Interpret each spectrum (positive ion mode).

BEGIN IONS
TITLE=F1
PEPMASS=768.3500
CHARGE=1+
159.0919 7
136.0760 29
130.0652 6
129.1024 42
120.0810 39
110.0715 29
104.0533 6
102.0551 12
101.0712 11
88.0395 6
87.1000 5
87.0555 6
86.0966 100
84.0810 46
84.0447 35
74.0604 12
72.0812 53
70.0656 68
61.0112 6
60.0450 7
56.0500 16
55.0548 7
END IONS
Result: Small ions: 159.0919 C10H11N2+, 136.0760 C8H10NO+, 130.0652 C9H8N+, 120.0810 C8H10N+, 110.0715 C5H8N3+, 102.0551 C4H8NO2+, 101.0712 C4H9N2O+, 88.0395 C3H6NO2+, 87.0555 C3H7N2O+, 86.0966 C5H12N+, 84.0810 C5H10N+, 84.0447 C4H6NO+, 74.0604 C3H8NO+, 72.0812 C4H10N+, 70.0656 C4H8N+, 60.0450 C2H6NO+, 56.0500 C3H6N+, 55.0548 C4H7+. Commonly read as 136.0760 (tyrosine immonium), 120.0810 (phenylalanine immonium), 110.0715 (histidine immonium), though other structures fit. No formula scored well. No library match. Elutes at 4.9 min.

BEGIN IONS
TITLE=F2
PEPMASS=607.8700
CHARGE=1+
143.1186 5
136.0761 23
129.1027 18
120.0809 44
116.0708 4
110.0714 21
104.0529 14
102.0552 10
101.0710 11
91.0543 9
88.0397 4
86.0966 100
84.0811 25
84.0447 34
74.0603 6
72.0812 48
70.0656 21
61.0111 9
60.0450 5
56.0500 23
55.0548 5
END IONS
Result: Small ions: 136.0761 C8H10NO+, 120.0809 C8H10N+, 110.0714 C5H8N3+, 102.0552 C4H8NO2+, 101.0710 C4H9N2O+, 91.0543 C7H7+, 86.0966 C5H12N+, 84.0811 C5H10N+, 84.0447 C4H6NO+, 74.0603 C3H8NO+, 72.0812 C4H10N+, 70.0656 C4H8N+, 60.0450 C2H6NO+, 56.0500 C3H6N+, 55.0548 C4H7+. Commonly read as 136.0761 (tyrosine immonium), 120.0809 (phenylalanine immonium), 110.0714 (histidine immonium), though other structures fit. No formula scored well. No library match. Elutes at 5.5 min.

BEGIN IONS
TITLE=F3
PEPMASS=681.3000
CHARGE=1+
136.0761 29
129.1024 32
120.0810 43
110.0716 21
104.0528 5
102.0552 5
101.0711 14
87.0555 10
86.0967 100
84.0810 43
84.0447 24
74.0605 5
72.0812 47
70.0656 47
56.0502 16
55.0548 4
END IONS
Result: Small ions: 136.0761 C8H10NO+, 120.0810 C8H10N+, 110.0716 C5H8N3+, 101.0711 C4H9N2O+, 87.0555 C3H7N2O+, 86.0967 C5H12N+, 84.0810 C5H10N+, 84.0447 C4H6NO+, 72.0812 C4H10N+, 70.0656 C4H8N+, 56.0502 C3H6N+. Commonly read as 136.0761 (tyrosine immonium), 120.0810 (phenylalanine immonium), 110.0716 (histidine immonium), though other structures fit. No formula scored well. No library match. Elutes at 5.4 min.

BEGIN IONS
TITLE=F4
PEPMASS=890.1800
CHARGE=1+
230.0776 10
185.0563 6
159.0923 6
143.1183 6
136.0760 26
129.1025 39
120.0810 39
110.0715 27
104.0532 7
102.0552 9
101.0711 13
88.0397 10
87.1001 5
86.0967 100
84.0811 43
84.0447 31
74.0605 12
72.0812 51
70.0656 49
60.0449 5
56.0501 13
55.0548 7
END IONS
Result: Small ions: 159.0923 C10H11N2+, 143.1183 C7H15N2O+, 136.0760 C8H10NO+, 120.0810 C8H10N+, 110.0715 C5H8N3+, 102.0552 C4H8NO2+, 101.0711 C4H9N2O+, 88.0397 C3H6NO2+, 86.0967 C5H12N+, 84.0811 C5H10N+, 84.0447 C4H6NO+, 74.0605 C3H8NO+, 72.0812 C4H10N+, 70.0656 C4H8N+, 60.0449 C2H6NO+, 56.0501 C3H6N+, 55.0548 C4H7+. Commonly read as 136.0760 (tyrosine immonium), 120.0810 (phenylalanine immonium), 110.0715 (histidine immonium), though other structures fit. No formula scored well. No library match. Elutes at 5.0 min.

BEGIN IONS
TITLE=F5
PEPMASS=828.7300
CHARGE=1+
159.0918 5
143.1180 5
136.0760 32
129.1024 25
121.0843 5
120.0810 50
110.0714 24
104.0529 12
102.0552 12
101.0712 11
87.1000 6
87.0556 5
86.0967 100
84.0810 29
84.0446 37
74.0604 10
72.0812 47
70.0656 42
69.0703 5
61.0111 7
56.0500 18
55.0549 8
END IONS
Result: Small ions: 159.0918 C10H11N2+, 143.1180 C7H15N2O+, 136.0760 C8H10NO+, 120.0810 C8H10N+, 110.0714 C5H8N3+, 102.0552 C4H8NO2+, 101.0712 C4H9N2O+, 87.0556 C3H7N2O+, 86.0967 C5H12N+, 84.0810 C5H10N+, 84.0446 C4H6NO+, 74.0604 C3H8NO+, 72.0812 C4H10N+, 70.0656 C4H8N+, 56.0500 C3H6N+, 55.0549 C4H7+. Commonly read as 136.0760 (tyrosine immonium), 120.0810 (phenylalanine immonium), 110.0714 (histidine immonium), though other structures fit. No formula scored well. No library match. Elutes at 5.3 min.

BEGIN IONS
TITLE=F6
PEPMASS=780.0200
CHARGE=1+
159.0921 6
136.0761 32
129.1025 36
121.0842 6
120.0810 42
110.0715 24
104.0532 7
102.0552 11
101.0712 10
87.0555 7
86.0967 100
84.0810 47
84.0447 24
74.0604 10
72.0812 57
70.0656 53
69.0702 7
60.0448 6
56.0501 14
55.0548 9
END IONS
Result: Small ions: 159.0921 C10H11N2+, 136.0761 C8H10NO+, 120.0810 C8H10N+, 110.0715 C5H8N3+, 102.0552 C4H8NO2+, 101.0712 C4H9N2O+, 87.0555 C3H7N2O+, 86.0967 C5H12N+, 84.0810 C5H10N+, 84.0447 C4H6NO+, 74.0604 C3H8NO+, 72.0812 C4H10N+, 70.0656 C4H8N+, 69.0702 C5H9+, 60.0448 C2H6NO+, 56.0501 C3H6N+, 55.0548 C4H7+. Commonly read as 136.0761 (tyrosine immonium), 120.0810 (phenylalanine immonium), 110.0715 (histidine immonium), though other structures fit. No formula scored well. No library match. Elutes at 5.4 min.

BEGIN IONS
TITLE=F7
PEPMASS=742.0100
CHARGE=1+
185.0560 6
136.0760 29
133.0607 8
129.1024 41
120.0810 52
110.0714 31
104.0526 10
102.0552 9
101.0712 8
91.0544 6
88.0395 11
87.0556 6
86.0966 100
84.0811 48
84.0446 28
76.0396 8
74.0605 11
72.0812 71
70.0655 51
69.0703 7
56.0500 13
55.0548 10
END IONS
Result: Small ions: 136.0760 C8H10NO+, 120.0810 C8H10N+, 110.0714 C5H8N3+, 102.0552 C4H8NO2+, 101.0712 C4H9N2O+, 91.0544 C7H7+, 88.0395 C3H6NO2+, 87.0556 C3H7N2O+, 86.0966 C5H12N+, 84.0811 C5H10N+, 84.0446 C4H6NO+, 76.0396 C2H6NO2+, 74.0605 C3H8NO+, 72.0812 C4H10N+, 70.0655 C4H8N+, 69.0703 C5H9+, 56.0500 C3H6N+, 55.0548 C4H7+. Commonly read as 136.0760 (tyrosine immonium), 120.0810 (phenylalanine immonium), 110.0714 (histidine immonium), though other structures fit. No formula scored well. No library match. Elutes at 5.2 min.

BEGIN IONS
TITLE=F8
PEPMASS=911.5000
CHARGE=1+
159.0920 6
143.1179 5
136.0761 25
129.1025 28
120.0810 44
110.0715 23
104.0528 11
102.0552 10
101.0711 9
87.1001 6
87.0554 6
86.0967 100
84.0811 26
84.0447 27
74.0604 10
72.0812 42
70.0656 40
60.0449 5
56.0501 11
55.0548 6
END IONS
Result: Small ions: 159.0920 C10H11N2+, 143.1179 C7H15N2O+, 136.0761 C8H10NO+, 120.0810 C8H10N+, 110.0715 C5H8N3+, 102.0552 C4H8NO2+, 101.0711 C4H9N2O+, 87.0554 C3H7N2O+, 86.0967 C5H12N+, 84.0811 C5H10N+, 84.0447 C4H6NO+, 74.0604 C3H8NO+, 72.0812 C4H10N+, 70.0656 C4H8N+, 60.0449 C2H6NO+, 56.0501 C3H6N+, 55.0548 C4H7+. Commonly read as 136.0761 (tyrosine immonium), 120.0810 (phenylalanine immonium), 110.0715 (histidine immonium), though other structures fit. No formula scored well. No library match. Elutes at 5.5 min.

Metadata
Source: Mus musculus
Instrument: Q Exactive
Study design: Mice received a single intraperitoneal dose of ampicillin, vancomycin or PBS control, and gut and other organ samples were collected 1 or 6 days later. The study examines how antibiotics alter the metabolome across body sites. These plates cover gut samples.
Material: duodenum
Method: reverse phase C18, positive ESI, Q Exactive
Extract: methanol-water (1:1)
Project: ABX 3D Mouse Plates 1-16
Accession: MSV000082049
